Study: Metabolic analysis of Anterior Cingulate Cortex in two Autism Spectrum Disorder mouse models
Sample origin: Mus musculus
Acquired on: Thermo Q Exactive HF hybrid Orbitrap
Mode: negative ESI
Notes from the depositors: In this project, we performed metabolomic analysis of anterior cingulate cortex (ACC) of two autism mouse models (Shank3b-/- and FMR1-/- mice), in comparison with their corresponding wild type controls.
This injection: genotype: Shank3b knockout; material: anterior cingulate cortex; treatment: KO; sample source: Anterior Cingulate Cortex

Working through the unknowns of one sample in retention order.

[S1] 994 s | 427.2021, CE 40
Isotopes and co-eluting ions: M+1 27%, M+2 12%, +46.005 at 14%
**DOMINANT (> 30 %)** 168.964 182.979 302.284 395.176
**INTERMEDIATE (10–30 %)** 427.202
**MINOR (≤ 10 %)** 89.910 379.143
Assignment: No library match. Tentative formulas, best first: C18H35O9S-, score 0.08. Mass differences fit CH4O to 395.176.

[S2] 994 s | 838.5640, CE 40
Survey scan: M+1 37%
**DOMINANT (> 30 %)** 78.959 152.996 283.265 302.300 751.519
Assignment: A weak lead: PS 40:4, C46H82NO10P, [M-H]-.

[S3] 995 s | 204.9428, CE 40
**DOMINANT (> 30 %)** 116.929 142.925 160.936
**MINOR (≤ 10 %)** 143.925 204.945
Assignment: Likely inorganic or metal-containing ion. The spectrum may be mixed.
